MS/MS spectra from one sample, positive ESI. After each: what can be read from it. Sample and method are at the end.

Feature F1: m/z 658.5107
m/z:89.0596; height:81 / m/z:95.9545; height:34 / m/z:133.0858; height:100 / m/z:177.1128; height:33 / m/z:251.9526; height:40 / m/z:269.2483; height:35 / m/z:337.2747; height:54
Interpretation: Likely formula C33H68O11 ([M+NH4]+, ion C33H72NO11+). Likely class: Organooxygen compounds. A better scan would help confirm this. Eluted at 14.2 min. Energy setting: 30.
Possible structures for C33H68O11 [M+NH4]+ (probability): C13-Alcohol-10-ethoxylate, CCCCCCCCCCCCCOCCOCCOCCOCCOCCOCCOCCOCCOCCOCCO, p=18%; something else, p=82%
Assigned peaks: 89.0596 C4H9O2+; 133.0858 C6H13O3+; 177.1128 C8H17O4+

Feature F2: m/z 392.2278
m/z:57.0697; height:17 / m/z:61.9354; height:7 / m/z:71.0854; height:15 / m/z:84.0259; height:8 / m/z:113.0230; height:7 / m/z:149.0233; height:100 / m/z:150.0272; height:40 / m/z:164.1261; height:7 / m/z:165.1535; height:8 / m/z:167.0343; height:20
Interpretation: Ion formula probably C18H34NO8+. The call may need more than this one scan. Eluted at 14.2 min. Energy setting: 30.
Assigned peaks: 57.0697 C4H9+; 71.0854 C5H11+; 113.0230 C5H5O3+; 149.0233 C8H5O3+; 167.0343 C8H7O4+

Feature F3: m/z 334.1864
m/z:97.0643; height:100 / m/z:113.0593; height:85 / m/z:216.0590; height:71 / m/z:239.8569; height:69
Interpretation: Likely formula C15H24O7 ([M+NH4]+, ion C15H28NO7+). A better scan would help confirm this. Eluted at 14.3 min. Energy setting: 30.
Assigned peaks: 97.0643 C6H9O+; 113.0593 C6H9O2+

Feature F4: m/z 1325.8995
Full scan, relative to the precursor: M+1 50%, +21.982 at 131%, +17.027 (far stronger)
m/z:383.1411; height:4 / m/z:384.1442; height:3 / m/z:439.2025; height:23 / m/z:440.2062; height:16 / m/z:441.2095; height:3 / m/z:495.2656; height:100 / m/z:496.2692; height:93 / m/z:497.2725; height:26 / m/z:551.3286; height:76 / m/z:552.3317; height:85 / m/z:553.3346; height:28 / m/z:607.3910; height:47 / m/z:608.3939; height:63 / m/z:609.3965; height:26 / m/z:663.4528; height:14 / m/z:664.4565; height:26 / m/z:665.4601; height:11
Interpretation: Ion formula probably C84H127O8P2+. Another ion of the same compound would help confirm this. Much of the strong signal is not assigned to this ion. Eluted at 14.2 min. Energy setting: 30.

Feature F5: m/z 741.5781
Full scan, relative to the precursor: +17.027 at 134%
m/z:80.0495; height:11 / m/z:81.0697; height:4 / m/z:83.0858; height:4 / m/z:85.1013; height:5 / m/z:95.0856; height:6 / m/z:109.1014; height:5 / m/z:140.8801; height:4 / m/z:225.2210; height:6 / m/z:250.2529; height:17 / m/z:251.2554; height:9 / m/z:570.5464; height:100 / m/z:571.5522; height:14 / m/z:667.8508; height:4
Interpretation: Ion formula probably C43H82O7P+. Another ion of the same compound would help confirm this. Eluted at 14.2 min. Energy setting: 30.

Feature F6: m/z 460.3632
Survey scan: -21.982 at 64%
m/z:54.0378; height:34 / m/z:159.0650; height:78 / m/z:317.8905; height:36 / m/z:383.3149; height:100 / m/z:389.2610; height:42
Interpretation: Ion formula probably C25H50NO6+. Eluted at 14.2 min. Energy setting: 30.
Assigned peaks: 159.0650 C7H11O4+; 383.3149 C23H43O4+ loss of C2H7NO2

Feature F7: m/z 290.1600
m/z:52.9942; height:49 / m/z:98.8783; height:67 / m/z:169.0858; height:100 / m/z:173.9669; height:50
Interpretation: Ion formula C13H24NO6+; adduct and structure open. A better scan would help confirm this. Much of the strong signal is not assigned to this ion. Eluted at 14.3 min. Energy setting: 30.

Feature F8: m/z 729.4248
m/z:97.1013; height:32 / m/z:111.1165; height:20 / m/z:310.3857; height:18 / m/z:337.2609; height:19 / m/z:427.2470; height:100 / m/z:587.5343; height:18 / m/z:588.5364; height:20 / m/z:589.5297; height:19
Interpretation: By mass alone: 111.1165 C8H15+, 97.1013 C7H13+. No confident formula. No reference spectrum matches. Eluted at 14.2 min. Energy setting: 30.

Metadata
Sample origin: Caenorhabditis elegans
MS platform: Thermo Orbitrap ID-X Tribrid
Medium: NGM plates with OP50, 51 mM NaCl
Material: whole worms (day 1 adults)
Time: day 1 adult
Method: positive mode lipidomics, C18
Genotype: osm-8(dr170) mutant
Sample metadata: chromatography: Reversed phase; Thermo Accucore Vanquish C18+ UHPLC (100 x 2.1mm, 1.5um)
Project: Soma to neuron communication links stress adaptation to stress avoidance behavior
